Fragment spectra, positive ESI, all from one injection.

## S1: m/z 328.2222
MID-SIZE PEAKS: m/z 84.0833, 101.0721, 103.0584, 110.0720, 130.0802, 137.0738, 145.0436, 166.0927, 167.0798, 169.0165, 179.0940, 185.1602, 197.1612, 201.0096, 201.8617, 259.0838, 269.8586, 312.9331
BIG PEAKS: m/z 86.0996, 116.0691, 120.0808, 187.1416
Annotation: Ion formula probably C16H30N3O4+. A better scan would help confirm this. Some main peaks are unassigned, so the spectrum may be mixed. Retention time: 2.2 min.

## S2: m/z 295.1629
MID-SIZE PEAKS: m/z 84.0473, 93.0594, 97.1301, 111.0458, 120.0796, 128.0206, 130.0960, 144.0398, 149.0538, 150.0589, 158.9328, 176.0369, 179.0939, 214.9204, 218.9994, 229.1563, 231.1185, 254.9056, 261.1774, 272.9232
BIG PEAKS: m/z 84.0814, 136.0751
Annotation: Ion formula probably C15H23N2O4+. A better scan would help confirm this. Some main peaks are unassigned, so the spectrum may be mixed. Retention time: 2.3 min.

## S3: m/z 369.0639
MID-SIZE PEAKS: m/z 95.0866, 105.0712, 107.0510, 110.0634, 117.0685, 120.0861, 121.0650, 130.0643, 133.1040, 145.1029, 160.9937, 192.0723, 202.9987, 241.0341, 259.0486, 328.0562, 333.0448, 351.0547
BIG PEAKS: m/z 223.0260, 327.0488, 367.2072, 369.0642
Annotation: Losses from the precursor: H2O to 351.0547, 2 H2O to 333.0448. By mass alone: 95.0866 C7H11+. Retention time: 4.2 min.

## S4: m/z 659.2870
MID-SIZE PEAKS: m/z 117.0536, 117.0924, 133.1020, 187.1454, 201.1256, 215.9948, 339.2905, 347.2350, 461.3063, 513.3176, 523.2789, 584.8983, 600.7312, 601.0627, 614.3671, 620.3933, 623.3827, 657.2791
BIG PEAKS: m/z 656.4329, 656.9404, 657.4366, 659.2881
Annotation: By mass alone: 133.1020 C10H13+, 117.0536 C5H9O3+. Retention time: 8.3 min.

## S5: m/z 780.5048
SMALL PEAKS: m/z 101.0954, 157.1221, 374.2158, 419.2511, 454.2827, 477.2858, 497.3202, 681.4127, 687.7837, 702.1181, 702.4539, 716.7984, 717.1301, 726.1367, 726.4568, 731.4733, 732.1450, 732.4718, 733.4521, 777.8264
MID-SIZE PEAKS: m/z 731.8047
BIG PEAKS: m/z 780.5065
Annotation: Losses from the precursor: C6H6 to 702.4539. Retention time: 10.1 min.

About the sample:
Species: Mus musculus
Acquired on: maXis
Material: feces
Method: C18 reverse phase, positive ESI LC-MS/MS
Time: day of treatment: d1
Treatment: 2FL in drinking water
Treatment stage: Treatment
